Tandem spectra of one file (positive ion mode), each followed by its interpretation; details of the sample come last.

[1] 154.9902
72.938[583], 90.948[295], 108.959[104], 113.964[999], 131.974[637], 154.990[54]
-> Reads as inorganic or metal-containing ion. tR 508 s.

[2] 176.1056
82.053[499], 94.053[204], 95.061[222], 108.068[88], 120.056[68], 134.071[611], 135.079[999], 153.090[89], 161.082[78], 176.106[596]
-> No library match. Formula: undetermined. Low-mass fragments fit 134.071 C7H8N3+, 120.056 C6H6N3+. tR 688 s.

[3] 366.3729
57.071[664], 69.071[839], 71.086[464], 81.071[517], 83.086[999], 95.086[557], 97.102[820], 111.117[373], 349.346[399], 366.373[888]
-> Likely formula C24H47NO ([M+H]+, ion C24H48NO+). Class: Fatty Acyls. tR 573 s.
Peaks: 57.071: C4H9+; 69.071: C5H9+; 71.086: C5H11+; 81.071: C6H9+; 83.086: C6H11+; 95.086: C7H11+; 97.102: C7H13+; 111.117: C8H15+; 366.373: C24H48NO+ (precursor)

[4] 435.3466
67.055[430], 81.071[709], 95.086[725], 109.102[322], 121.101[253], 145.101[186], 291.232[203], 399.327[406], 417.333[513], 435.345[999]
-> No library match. Formula: undetermined. Mass differences fit 2 H2O to 399.327. Low-mass fragments fit 145.101 C11H13+, 121.101 C9H13+, 109.102 C8H13+, 95.086 C7H11+, 81.071 C6H9+. tR 530 s.

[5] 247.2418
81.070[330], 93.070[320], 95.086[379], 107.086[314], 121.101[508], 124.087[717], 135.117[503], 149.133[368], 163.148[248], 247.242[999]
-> Composition C18H31+; not identified further. tR 499 s.
Peaks: 81.070: C6H9+; 93.070: C7H9+; 95.086: C7H11+; 107.086: C8H11+; 121.101: C9H13+; 135.117: C10H15+; 149.133: C11H17+ (C7H14 lost); 163.148: C12H19+ (C6H12 lost); 247.242: C18H31+ (precursor)

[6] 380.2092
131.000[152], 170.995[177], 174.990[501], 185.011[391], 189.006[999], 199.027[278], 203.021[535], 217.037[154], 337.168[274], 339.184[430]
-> Reads as metal adduct ion. tR 500 s.

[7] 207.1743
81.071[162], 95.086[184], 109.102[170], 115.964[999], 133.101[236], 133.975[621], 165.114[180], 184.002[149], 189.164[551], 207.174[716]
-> Likely formula C14H22O ([M+H]+, ion C14H23O+). tR 500 s.

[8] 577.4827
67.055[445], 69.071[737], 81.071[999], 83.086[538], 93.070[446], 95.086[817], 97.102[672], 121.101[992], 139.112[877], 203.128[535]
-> Tentatively the lipid FA 36:3;O4 (C36H66O6, [M+H-H2O]+). tR 530 s.
Peaks: 67.055: C5H7+; 69.071: C5H9+; 81.071: C6H9+; 83.086: C6H11+; 93.070: C7H9+; 95.086: C7H11+; 97.102: C7H13+; 121.101: C9H13+; 139.112: C9H15O+; 203.128: C10H19O4+

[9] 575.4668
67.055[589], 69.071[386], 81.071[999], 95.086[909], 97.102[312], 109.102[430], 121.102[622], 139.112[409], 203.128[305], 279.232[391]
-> Best ion formula, uncertain: C36H63O5+. tR 509 s.
Peaks: 67.055: C5H7+; 69.071: C5H9+; 81.071: C6H9+; 95.086: C7H11+; 97.102: C7H13+; 109.102: C8H13+; 121.102: C9H13+; 139.112: C9H15O+; 203.128: C10H19O4+; 279.232: C18H31O2+

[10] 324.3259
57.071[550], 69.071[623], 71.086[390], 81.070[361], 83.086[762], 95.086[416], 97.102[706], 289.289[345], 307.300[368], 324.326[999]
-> Probably FA 21:1 amide, C21H41NO, as [M+H]+. tR 525 s.
Peaks: 57.071: C4H9+; 69.071: C5H9+; 71.086: C5H11+; 81.070: C6H9+; 83.086: C6H11+; 95.086: C7H11+; 97.102: C7H13+; 289.289: C21H37+ (H2O + NH3 lost); 307.300: C21H39O+ (NH3 lost); 324.326: C21H42NO+ (precursor)

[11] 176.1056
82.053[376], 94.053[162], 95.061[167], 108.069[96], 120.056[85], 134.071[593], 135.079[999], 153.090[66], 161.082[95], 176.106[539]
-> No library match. Formula: undetermined. Low-mass fragments fit 161.082 C8H9N4+, 134.071 C7H8N3+, 120.056 C6H6N3+. tR 642 s.

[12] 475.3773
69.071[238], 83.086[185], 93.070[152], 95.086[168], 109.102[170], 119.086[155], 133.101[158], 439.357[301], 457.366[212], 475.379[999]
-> Best ion formula, uncertain: C30H51O4+. tR 506 s.
Chance of each structure for C30H50O4 [M+H]+: 0.13 CC(CCCC(C)(C)O)C1CCC2(C)C1(C)CCC13OC21CCC1C(C)(C)OC(=O)CCC13C; 0.04 Sapelin a, CC(C)(O)C1OCC(C2CCC3(C)C4=CCC5C(C)(C)C(O)CCC5(C)C4CCC23C)CC1O; 0.04 Soyasapogenol A, CC1(C)CC2C3=CCC4C5(C)CCC(O)C(C)(CO)C5CCC4(C)C3(C)CCC2(C)C(O)C1O; 0.79 none of these
Peaks: 69.071: C5H9+; 83.086: C6H11+; 93.070: C7H9+; 95.086: C7H11+; 109.102: C8H13+; 119.086: C9H11+; 133.101: C10H13+; 439.357: C30H47O2+ (2 H2O lost); 475.379: C30H51O4+ (precursor)

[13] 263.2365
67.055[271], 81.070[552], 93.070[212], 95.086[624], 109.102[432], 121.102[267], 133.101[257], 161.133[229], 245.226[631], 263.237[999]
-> Composition C18H31O+; not identified further. Class: Fatty Acyls. tR 544 s.
Peaks: 67.055: C5H7+; 81.070: C6H9+; 93.070: C7H9+; 95.086: C7H11+; 109.102: C8H13+; 121.102: C9H13+; 133.101: C10H13+; 161.133: C12H17+; 245.226: C18H29+ (H2O lost); 263.237: C18H31O+ (precursor)

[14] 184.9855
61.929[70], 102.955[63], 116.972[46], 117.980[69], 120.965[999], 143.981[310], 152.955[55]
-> Reads as inorganic or metal-containing ion. tR 580 s.

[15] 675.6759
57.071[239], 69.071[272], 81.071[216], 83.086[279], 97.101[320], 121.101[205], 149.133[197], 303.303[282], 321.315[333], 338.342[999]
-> Composition C44H87N2O2+; not identified further. Class: Fatty Acyls. tR 544 s.
Peaks: 57.071: C4H9+; 69.071: C5H9+; 81.071: C6H9+; 83.086: C6H11+; 97.101: C7H13+; 121.101: C9H13+; 149.133: C11H17+; 321.315: C22H41O+

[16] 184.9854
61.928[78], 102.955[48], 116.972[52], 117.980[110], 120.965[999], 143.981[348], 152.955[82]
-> Reads as inorganic or metal-containing ion. tR 620 s.

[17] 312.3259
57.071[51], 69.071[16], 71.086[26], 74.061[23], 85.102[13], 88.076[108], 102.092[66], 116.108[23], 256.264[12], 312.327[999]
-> Tentatively Icosanamide, CCCCCCCCCCCCCCCCCCCC(N)=O or a related isomer (C20H41NO, [M+H]+). tR 539 s.
Chance of each structure for C20H41NO [M+H]+: 0.35 Icosanamide, CCCCCCCCCCCCCCCCCCCC(N)=O; 0.65 none of these
Peaks: 57.071: C4H9+; 69.071: C5H9+; 71.086: C5H11+; 74.061: C3H8NO+; 85.102: C6H13+; 88.076: C4H10NO+; 102.092: C5H12NO+; 116.108: C6H14NO+; 256.264: C16H34NO+ (C4H8 lost); 312.327: C20H42NO+ (precursor)

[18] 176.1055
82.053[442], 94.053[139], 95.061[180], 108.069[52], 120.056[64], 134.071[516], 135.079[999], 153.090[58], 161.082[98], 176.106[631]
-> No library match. Formula: undetermined. Low-mass fragments fit 134.071 C7H8N3+, 120.056 C6H6N3+. tR 618 s.

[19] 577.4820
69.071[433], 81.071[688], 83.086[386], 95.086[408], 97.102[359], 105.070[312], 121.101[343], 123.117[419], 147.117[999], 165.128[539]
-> Best ion formula, uncertain: C36H65O5+. The call may need more than this one scan. tR 502 s.
Peaks: 69.071: C5H9+; 81.071: C6H9+; 83.086: C6H11+; 95.086: C7H11+; 97.102: C7H13+; 105.070: C8H9+; 121.101: C9H13+; 123.117: C9H15+; 147.117: C11H15+; 165.128: C11H17O+

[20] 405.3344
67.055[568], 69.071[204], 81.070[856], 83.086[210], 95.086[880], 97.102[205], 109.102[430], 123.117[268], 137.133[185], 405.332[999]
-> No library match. Formula: undetermined. Low-mass fragments fit 137.133 C10H17+, 123.117 C9H15+, 109.102 C8H13+, 97.102 C7H13+, 95.086 C7H11+, 83.086 C6H11+, 81.070 C6H9+, 67.055 C5H7+. tR 529 s.

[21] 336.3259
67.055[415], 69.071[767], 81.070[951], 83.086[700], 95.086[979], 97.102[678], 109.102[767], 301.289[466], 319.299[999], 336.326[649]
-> Composition C22H42NO+; not identified further. tR 515 s.
Peaks: 67.055: C5H7+; 69.071: C5H9+; 81.070: C6H9+; 83.086: C6H11+; 95.086: C7H11+; 97.102: C7H13+; 109.102: C8H13+; 301.289: C22H37+ (H2O + NH3 lost); 336.326: C22H42NO+ (precursor)

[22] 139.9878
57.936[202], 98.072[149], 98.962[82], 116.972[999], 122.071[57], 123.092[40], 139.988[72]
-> Reads as nickel adduct ion (NiC4H6N2+). tR 659 s.

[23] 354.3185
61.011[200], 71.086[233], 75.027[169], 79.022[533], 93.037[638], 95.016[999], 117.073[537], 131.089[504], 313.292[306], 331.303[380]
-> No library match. Formula: undetermined. Low-mass fragments fit 71.086 C5H11+. tR 511 s.

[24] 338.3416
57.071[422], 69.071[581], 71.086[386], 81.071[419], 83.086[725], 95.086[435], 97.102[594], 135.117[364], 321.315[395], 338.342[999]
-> Likely formula C22H43NO ([M+H]+, ion C22H44NO+). Class: Fatty Acyls. tR 575 s.
Peaks: 57.071: C4H9+; 69.071: C5H9+; 71.086: C5H11+; 81.071: C6H9+; 83.086: C6H11+; 95.086: C7H11+; 97.102: C7H13+; 135.117: C10H15+; 338.342: C22H44NO+ (precursor)

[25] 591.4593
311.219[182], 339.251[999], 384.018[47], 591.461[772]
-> Best ion formula, uncertain: C34H64NaO6+. tR 523 s.
Peaks: 339.251: C18H36NaO4+; 591.461: C34H64NaO6+ (precursor)

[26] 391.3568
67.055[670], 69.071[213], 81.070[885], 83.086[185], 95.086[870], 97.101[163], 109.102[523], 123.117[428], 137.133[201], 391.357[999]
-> Likely formula C26H46O2 ([M+H]+, ion C26H47O2+). tR 515 s.
Peaks: 67.055: C5H7+; 69.071: C5H9+; 81.070: C6H9+; 83.086: C6H11+; 95.086: C7H11+; 97.101: C7H13+; 109.102: C8H13+; 123.117: C9H15+; 137.133: C10H17+; 391.357: C26H47O2+ (precursor)

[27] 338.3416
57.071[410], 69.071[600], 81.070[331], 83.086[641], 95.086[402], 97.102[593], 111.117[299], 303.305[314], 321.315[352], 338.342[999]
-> Likely formula C22H43NO ([M+H]+, ion C22H44NO+). Class: Fatty Acyls. tR 555 s.
Peaks: 57.071: C4H9+; 69.071: C5H9+; 81.070: C6H9+; 83.086: C6H11+; 95.086: C7H11+; 97.102: C7H13+; 111.117: C8H15+; 303.305: C22H39+ (H2O + NH3 lost); 338.342: C22H44NO+ (precursor)

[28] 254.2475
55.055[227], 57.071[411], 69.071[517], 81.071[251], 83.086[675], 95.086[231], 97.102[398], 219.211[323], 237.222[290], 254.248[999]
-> Likely formula C16H31NO ([M+H]+, ion C16H32NO+). Class: Fatty Acyls. tR 543 s.
Peaks: 55.055: C4H7+; 57.071: C4H9+; 69.071: C5H9+; 81.071: C6H9+; 83.086: C6H11+; 95.086: C7H11+; 97.102: C7H13+; 219.211: C16H27+ (H2O + NH3 lost); 237.222: C16H29O+ (NH3 lost); 254.248: C16H32NO+ (precursor)

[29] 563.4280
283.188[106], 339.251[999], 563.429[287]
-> Best ion formula, uncertain: C32H60NaO6+. tR 514 s.
Peaks: 339.251: C18H36NaO4+; 563.429: C32H60NaO6+ (precursor)

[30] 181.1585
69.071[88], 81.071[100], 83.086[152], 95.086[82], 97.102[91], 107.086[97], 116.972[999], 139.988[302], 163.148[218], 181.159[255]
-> Composition C12H21O+; not identified further. Much of the strong signal is not assigned to this ion. tR 534 s.

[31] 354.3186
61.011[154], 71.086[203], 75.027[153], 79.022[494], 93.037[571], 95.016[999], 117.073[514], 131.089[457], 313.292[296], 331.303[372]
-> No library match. Formula: undetermined. Low-mass fragments fit 71.086 C5H11+. tR 531 s.

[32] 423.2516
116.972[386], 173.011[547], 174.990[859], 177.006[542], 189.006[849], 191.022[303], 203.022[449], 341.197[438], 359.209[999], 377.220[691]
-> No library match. Formula: undetermined. tR 528 s.

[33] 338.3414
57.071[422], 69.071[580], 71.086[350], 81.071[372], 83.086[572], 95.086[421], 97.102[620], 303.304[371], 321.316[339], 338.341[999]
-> Likely formula C22H43NO ([M+H]+, ion C22H44NO+). Class: Fatty Acyls. tR 501 s.
Peaks: 57.071: C4H9+; 69.071: C5H9+; 71.086: C5H11+; 81.071: C6H9+; 83.086: C6H11+; 95.086: C7H11+; 97.102: C7H13+; 321.316: C22H41O+ (NH3 lost); 338.341: C22H44NO+ (precursor)

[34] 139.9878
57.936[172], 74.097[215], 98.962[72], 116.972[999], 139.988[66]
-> Reads as inorganic or metal-containing ion. tR 526 s.

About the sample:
Organism or sample type: Homo sapiens
Mass spectrometer: Q Exactive
This injection: clinical group: healthy; material: blood plasma; extract: methanol-water (4:1); method: C18 reverse phase, positive mode, Q Exactive
Dataset: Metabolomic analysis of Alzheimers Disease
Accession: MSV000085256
